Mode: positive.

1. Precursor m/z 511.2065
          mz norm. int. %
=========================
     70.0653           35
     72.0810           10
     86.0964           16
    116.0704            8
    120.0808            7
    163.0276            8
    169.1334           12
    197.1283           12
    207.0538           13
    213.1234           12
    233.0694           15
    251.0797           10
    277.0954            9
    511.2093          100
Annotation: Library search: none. Formula: undetermined. By mass alone: 169.1334 C9H17N2O+, 120.0808 C8H10N+, 116.0704 C5H10NO2+, 86.0964 C5H12N+, 72.0810 C4H10N+, 70.0653 C4H8N+. Retention time: 165 s.

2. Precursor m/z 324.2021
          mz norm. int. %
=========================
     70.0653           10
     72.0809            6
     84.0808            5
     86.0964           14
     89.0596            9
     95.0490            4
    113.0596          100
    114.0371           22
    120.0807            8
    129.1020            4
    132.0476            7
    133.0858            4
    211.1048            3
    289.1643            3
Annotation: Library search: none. Tentative formulas, best first: C14H30NO7+ (74% of fragment height). By mass alone: 120.0807 C8H10N+, 113.0596 C6H9O2+, 89.0596 C4H9O2+, 86.0964 C5H12N+, 84.0808 C5H10N+, 72.0809 C4H10N+, 70.0653 C4H8N+. Retention time: 167 s.

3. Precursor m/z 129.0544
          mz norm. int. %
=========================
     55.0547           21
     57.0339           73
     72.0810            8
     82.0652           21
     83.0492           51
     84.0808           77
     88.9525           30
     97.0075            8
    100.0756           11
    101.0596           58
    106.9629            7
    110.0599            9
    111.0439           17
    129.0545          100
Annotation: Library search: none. Formula: undetermined. Losses from the precursor: H2O to 111.0439, CO to 101.0596, CH2O2 to 83.0492, C2H2O3 to 55.0547. By mass alone: 111.0439 C6H7O2+, 101.0596 C5H9O2+, 83.0492 C5H7O+, 57.0339 C3H5O+, 55.0547 C4H7+. Retention time: 167 s.

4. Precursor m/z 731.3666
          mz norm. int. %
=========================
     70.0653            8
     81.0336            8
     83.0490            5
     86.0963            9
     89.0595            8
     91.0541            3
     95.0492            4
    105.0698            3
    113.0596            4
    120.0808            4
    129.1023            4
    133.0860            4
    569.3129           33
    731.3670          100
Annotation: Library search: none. Formula: undetermined. Losses from the precursor: C6H10O5 to 569.3129. By mass alone: 129.1023 C6H13N2O+, 120.0808 C8H10N+, 113.0596 C6H9O2+, 105.0698 C8H9+, 95.0492 C6H7O+, 91.0541 C7H7+, 89.0595 C4H9O2+, 86.0963 C5H12N+, 83.0490 C5H7O+, 81.0336 C5H5O+, 70.0653 C4H8N+. Retention time: 168 s.

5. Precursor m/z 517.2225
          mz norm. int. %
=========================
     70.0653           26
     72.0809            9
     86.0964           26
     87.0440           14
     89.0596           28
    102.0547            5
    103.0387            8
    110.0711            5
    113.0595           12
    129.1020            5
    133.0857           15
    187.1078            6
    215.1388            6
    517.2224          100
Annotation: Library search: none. Tentative formulas, best first: C19H37N2O14+ (96% of fragment height). By mass alone: 129.1020 C6H13N2O+, 113.0595 C6H9O2+, 110.0711 C5H8N3+, 103.0387 C4H7O3+, 102.0547 C4H8NO2+, 89.0596 C4H9O2+, 87.0440 C4H7O2+, 86.0964 C5H12N+, 72.0809 C4H10N+, 70.0653 C4H8N+. Retention time: 168 s.

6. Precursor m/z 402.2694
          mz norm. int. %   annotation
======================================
     59.0495           74     C3H7O+
     70.0653            8
     72.0809           15
     86.0964           12
     87.0440           11    C4H7O2+
     89.0596           89    C4H9O2+
    103.0752          100   C5H11O2+
    129.1019            3
    133.0858           56
    143.1176            4
    147.1014           35   C7H15O3+
    171.1127            3
    177.1120           15   C8H17O4+
    385.2428           17 C17H37O9+ (loss of NH3)
Annotation: Tentatively COCCOCCOCCOCCOCCOCCOCCOCCO (C17H36O9, [M+NH4]+). (p = 0.70). Retention time: 168 s.
Ranked candidates for C17H36O9 [M+NH4]+: COCCOCCOCCOCCOCCOCCOCCOCCO: 70% | none of these: 30%

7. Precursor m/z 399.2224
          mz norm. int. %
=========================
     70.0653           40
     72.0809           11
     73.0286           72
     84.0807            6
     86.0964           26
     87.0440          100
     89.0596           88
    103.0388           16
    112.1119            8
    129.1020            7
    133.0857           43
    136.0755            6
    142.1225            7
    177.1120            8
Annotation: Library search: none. Tentative formulas, best first: C18H31N4O6+ (100% of fragment height). By mass alone: 142.1225 C8H16NO+, 136.0755 C8H10NO+, 129.1020 C6H13N2O+, 112.1119 C7H14N+, 103.0388 C4H7O3+, 89.0596 C4H9O2+, 87.0440 C4H7O2+, 86.0964 C5H12N+, 84.0807 C5H10N+, 73.0286 C3H5O2+, 72.0809 C4H10N+, 70.0653 C4H8N+. Retention time: 168 s.

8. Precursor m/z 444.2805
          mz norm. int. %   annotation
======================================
     70.0653          100
     72.0809           61
     73.0286           35    C3H5O2+
     86.0964           76
     87.0440           25    C4H7O2+
     89.0596           68    C4H9O2+
    101.0596           26    C5H9O2+
    103.0388           36    C4H7O3+
    129.1021           25
    133.0858           40
    136.0757           23
    186.1235           31
    229.1544           49
    251.1023           39
Annotation: Ion formula probably C19H42NO10+. This scan alone may not settle the call. (p = 0.72). Retention time: 169 s.

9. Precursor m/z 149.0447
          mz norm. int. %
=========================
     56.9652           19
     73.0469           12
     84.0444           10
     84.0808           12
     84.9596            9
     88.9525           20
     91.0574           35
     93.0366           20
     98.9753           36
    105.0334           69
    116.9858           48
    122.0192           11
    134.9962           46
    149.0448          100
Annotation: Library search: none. Formula: undetermined. By mass alone: 84.0444 C4H6NO+. Retention time: 169 s.

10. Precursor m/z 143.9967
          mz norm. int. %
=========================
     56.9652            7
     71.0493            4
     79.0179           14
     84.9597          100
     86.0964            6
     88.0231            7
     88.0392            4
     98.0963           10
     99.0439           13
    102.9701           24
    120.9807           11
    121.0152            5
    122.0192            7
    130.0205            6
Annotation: Reads as inorganic or metal-containing ion. This scan alone may not settle the call. (p = 0.78). Retention time: 170 s.

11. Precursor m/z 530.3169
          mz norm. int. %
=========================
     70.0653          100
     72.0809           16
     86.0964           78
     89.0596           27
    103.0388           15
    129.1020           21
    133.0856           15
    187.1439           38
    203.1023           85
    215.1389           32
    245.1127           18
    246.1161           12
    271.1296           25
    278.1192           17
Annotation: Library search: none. Formula: undetermined. By mass alone: 129.1020 C6H13N2O+, 103.0388 C4H7O3+, 89.0596 C4H9O2+, 86.0964 C5H12N+, 72.0809 C4H10N+, 70.0653 C4H8N+. Retention time: 170 s.

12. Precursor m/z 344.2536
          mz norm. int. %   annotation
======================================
     70.0653            9     C4H8N+
     72.0809           33    C4H10N+
     84.0808            3
     86.0964          100    C5H12N+
     87.0996            3
     89.0597            6
    120.0806            9    C8H10N+
    129.1021            3
    133.0858            3
    185.1646           55 C10H21N2O+
    199.1802           12 C11H23N2O+
    213.1595           16 C11H21N2O2+
    227.1751            5 C12H23N2O2+
    245.1857            4 C12H25N2O3+ (loss of C5H9NO)
Annotation: Tentatively Val-Leu-Ile, CCC(C)C(NC(=O)C(CC(C)C)NC(=O)C(N)C(C)C)C(=O)O or a related isomer (C17H33N3O4, [M+H]+). Likely class: Polypeptides. (p = 0.52). Retention time: 170 s.
Ranked candidates for C17H33N3O4 [M+H]+: Val-Ile-Ile, CCC(C)C(NC(=O)C(NC(=O)C(N)C(C)C)C(C)CC)C(=O)O: 6% | Val-Ile-Leu, CCC(C)C(NC(=O)C(N)C(C)C)C(=O)NC(CC(C)C)C(=O)O: 4% | Val-Leu-Ile, CCC(C)C(NC(=O)C(CC(C)C)NC(=O)C(N)C(C)C)C(=O)O: 3% | none of these: 87%

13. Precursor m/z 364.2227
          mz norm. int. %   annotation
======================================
     55.0546            3
     70.0653           11     C4H8N+
     72.0809          100    C4H10N+
     84.0808            3
     86.0964           11    C5H12N+
    120.0807            9    C8H10N+
    129.1020            3
    166.0861            8  C9H12NO2+
    171.1490           73  C9H19N2O+
    172.1526            3
    199.1438           26 C10H19N2O2+
    265.1544            4
    315.1555            7
    315.6576            2
Annotation: [M+H]+ of C19H29N3O4; probably Val-Val-Phe, CC(C)C(N)C(=O)NC(C(=O)NC(Cc1ccccc1)C(=O)O)C(C)C or a near isomer. (p = 0.76). Retention time: 170 s.
Ranked candidates for C19H29N3O4 [M+H]+: Val-Val-Phe, CC(C)C(N)C(=O)NC(C(=O)NC(Cc1ccccc1)C(=O)O)C(C)C: 76% | none of these: 24%

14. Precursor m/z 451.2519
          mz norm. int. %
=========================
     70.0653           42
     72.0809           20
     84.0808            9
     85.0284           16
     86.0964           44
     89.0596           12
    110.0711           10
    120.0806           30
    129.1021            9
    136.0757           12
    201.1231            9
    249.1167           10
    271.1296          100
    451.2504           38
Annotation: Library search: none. Formula: undetermined. By mass alone: 136.0757 C8H10NO+, 129.1021 C6H13N2O+, 120.0806 C8H10N+, 110.0711 C5H8N3+, 89.0596 C4H9O2+, 86.0964 C5H12N+, 85.0284 C4H5O2+, 84.0808 C5H10N+, 72.0809 C4H10N+, 70.0653 C4H8N+. Retention time: 170 s.

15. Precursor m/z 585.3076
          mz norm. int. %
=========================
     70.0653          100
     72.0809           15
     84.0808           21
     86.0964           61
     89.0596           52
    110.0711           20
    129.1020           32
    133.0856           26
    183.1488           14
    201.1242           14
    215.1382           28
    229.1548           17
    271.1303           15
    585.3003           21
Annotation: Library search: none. Formula: undetermined. By mass alone: 129.1020 C6H13N2O+, 110.0711 C5H8N3+, 89.0596 C4H9O2+, 86.0964 C5H12N+, 84.0808 C5H10N+, 72.0809 C4H10N+, 70.0653 C4H8N+. Retention time: 171 s.

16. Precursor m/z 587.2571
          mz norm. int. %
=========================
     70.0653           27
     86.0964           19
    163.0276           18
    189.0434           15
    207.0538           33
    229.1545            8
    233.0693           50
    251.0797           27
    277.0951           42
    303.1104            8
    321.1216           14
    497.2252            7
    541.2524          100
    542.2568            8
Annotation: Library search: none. Formula: undetermined. Losses from the precursor: CH2O2 to 541.2524. By mass alone: 86.0964 C5H12N+, 70.0653 C4H8N+. Retention time: 172 s.

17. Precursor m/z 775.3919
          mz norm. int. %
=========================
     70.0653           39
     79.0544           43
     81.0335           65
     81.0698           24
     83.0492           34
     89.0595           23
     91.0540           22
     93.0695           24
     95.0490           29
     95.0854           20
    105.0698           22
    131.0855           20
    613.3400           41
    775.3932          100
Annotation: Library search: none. Formula: undetermined. Losses from the precursor: C6H10O5 to 613.3400. By mass alone: 131.0855 C10H11+, 105.0698 C8H9+, 95.0854 C7H11+, 95.0490 C6H7O+, 93.0695 C7H9+, 91.0540 C7H7+, 89.0595 C4H9O2+, 83.0492 C5H7O+, 81.0698 C6H9+, 81.0335 C5H5O+, 79.0544 C6H7+, 70.0653 C4H8N+. Retention time: 173 s.

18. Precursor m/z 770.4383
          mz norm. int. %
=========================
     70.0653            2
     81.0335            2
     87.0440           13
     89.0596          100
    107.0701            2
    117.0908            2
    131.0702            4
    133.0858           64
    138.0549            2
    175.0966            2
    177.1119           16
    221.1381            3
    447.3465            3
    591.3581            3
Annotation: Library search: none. Formula: undetermined. By mass alone: 89.0596 C4H9O2+, 87.0440 C4H7O2+. Retention time: 173 s.

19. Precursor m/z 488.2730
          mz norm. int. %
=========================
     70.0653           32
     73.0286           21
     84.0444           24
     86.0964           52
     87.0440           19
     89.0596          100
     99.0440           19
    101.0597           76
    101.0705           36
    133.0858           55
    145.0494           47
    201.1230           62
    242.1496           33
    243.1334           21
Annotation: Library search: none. Formula: undetermined. By mass alone: 145.0494 C6H9O4+, 101.0705 C4H9N2O+, 101.0597 C5H9O2+, 99.0440 C5H7O2+, 89.0596 C4H9O2+, 87.0440 C4H7O2+, 86.0964 C5H12N+, 84.0444 C4H6NO+, 73.0286 C3H5O2+, 70.0653 C4H8N+. Retention time: 175 s.

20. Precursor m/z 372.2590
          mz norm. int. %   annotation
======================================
     70.0653            9
     72.0810            4
     73.0650           63 C4H9O+ (piece *CCOCC)
     86.0964           16
     87.0440            4
     89.0596          100    C4H9O2+
    117.0909           78 C6H13O2+ (piece *CCOCCOCC)
    120.0806            3
    129.1020            4
    133.0858           53
    157.1335            7
    161.1171           21 C8H17O3+ (piece *CCOCCOCCOCC)
    177.1120           13   C8H17O4+
    355.2325           18 C16H35O8+ (loss of NH3)
Annotation: [M+NH4]+ of C16H34O8, probably CCOCCOCCOCCOCCOCCOCCOCCO. Likely class: Organooxygen compounds. (p = 0.72). Retention time: 175 s.
Ranked candidates for C16H34O8 [M+NH4]+: CCOCCOCCOCCOCCOCCOCCOCCO: 72% | none of these: 28%

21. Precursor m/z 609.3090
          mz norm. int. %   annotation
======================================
     70.0653            8
     71.0494           10     C4H7O+
     86.0964            4
     87.0440           16    C4H7O2+
     89.0597           78    C4H9O2+
     90.0629            5
    115.0753            3
    131.0703            4   C6H11O3+
    133.0858           44
    134.0892            4
    175.0967            2
    177.1120           10   C8H17O4+
    447.3476            3
    609.3091          100 C26H50NaO14+ precursor
Annotation: C26H50NaO14+; most likely C26H50O14 as [M+Na]+. No structure assigned. This ion alone may not settle the call. (p = 0.76). Retention time: 175 s.

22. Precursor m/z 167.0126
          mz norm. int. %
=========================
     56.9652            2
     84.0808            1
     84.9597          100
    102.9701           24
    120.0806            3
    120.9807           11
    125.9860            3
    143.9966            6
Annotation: Reads as inorganic or metal-containing ion. (p = 0.80). Retention time: 176 s.

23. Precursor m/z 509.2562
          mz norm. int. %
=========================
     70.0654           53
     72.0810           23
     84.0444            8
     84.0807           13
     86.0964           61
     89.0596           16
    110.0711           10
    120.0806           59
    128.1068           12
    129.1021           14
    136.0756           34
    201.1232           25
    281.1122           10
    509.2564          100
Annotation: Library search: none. Tentative formulas, best first: C19H37N6O10+ (93% of fragment height). By mass alone: 136.0756 C8H10NO+, 129.1021 C6H13N2O+, 128.1068 C7H14NO+, 120.0806 C8H10N+, 110.0711 C5H8N3+, 89.0596 C4H9O2+, 86.0964 C5H12N+, 84.0807 C5H10N+, 84.0444 C4H6NO+, 72.0810 C4H10N+, 70.0654 C4H8N+. Retention time: 176 s.

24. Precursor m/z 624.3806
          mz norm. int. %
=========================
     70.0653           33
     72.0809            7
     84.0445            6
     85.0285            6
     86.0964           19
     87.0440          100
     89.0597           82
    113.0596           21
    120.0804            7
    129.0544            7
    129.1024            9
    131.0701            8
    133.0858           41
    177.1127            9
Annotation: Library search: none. Formula: undetermined. By mass alone: 131.0701 C6H11O3+, 129.1024 C6H13N2O+, 129.0544 C6H9O3+, 120.0804 C8H10N+, 113.0596 C6H9O2+, 89.0597 C4H9O2+, 87.0440 C4H7O2+, 86.0964 C5H12N+, 85.0285 C4H5O2+, 84.0445 C4H6NO+, 72.0809 C4H10N+, 70.0653 C4H8N+. Retention time: 176 s.

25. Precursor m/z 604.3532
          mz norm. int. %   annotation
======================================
     58.0656           15
     70.0653           94
     86.0964           22
     87.0440           28    C4H7O2+
     89.0596          100    C4H9O2+
     99.0441           13    C5H7O2+
    133.0858           66
    159.0915           44
    173.1287           11
    177.1119           11   C8H17O4+
    201.1230           10
    217.1184           30
    229.1543           27
    326.2068           38
Annotation: Ion formula probably C26H54NO14+. (p = 0.81). Retention time: 177 s.

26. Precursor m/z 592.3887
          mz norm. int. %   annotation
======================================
     73.0649            2
     87.0441           11    C4H7O2+
     89.0597          100    C4H9O2+
     90.0630            2
    103.0389            7    C4H7O3+
    117.0908            2
    131.0702            4
    133.0858           66
    134.0891            2
    175.0965            2
    177.1120           16   C8H17O4+
    221.1384            3
    547.3330            2
    592.3915            2 C26H58NO13+ precursor
Annotation: C26H58NO13+; most likely C26H54O13 as [M+NH4]+. No structure assigned. (p = 0.77). Retention time: 177 s.
Ranked candidates for C26H54O13 [M+NH4]+: CCOCCOCCOCCOCCOCCOCCOCCOCCOCCOCCOCCOCCO: 43% | OCCOCCOCCOCCOCCOCCCCOCCOCCOCCOCCOCCOCCO: 5% | none of these: 52%

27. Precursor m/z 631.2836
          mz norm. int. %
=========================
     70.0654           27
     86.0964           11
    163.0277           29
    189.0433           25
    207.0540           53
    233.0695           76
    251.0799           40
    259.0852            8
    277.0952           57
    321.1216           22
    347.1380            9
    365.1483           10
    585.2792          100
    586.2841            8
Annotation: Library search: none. Formula: undetermined. Losses from the precursor: CH2O2 to 585.2792. By mass alone: 86.0964 C5H12N+, 70.0654 C4H8N+. Retention time: 178 s.

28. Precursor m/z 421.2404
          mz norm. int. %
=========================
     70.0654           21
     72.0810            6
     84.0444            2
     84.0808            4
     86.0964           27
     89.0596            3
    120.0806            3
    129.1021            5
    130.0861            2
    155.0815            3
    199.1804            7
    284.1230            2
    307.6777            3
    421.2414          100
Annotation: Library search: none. Tentative formulas, best first: C16H33N6O7+ (89% of fragment height). By mass alone: 155.0815 C7H11N2O2+, 130.0861 C6H12NO2+, 129.1021 C6H13N2O+, 120.0806 C8H10N+, 89.0596 C4H9O2+, 86.0964 C5H12N+, 84.0808 C5H10N+, 84.0444 C4H6NO+, 72.0810 C4H10N+, 70.0654 C4H8N+. Retention time: 180 s.

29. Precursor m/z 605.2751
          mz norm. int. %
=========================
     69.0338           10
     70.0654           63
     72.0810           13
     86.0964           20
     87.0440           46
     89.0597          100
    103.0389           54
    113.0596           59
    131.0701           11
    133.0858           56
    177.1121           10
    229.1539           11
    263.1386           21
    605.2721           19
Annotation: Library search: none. Tentative formulas, best first: C23H45N2O16+ (97% of fragment height). Assuming C23H45N2O16+: fragments: 263.1386 C14H19N2O3+, 229.1539 C11H21N2O3+, 177.1121 C8H17O4+, 131.0701 C6H11O3+, 113.0596 C6H9O2+, 103.0389 C4H7O3+, 89.0597 C4H9O2+, 87.0440 C4H7O2+, 86.0964 C5H12N+, 72.0810 C4H10N+, 70.0654 C4H8N+, 69.0338 C4H5O+. Retention time: 181 s.

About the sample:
Species: Homo sapiens
MS platform: Q Exactive
Study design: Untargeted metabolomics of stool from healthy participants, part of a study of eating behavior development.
Method: C18 RP-UHPLC, Q Exactive, positive mode
Clinical group: healthy
Material: stool
Extract: ethanol-water (9:1)
Dataset: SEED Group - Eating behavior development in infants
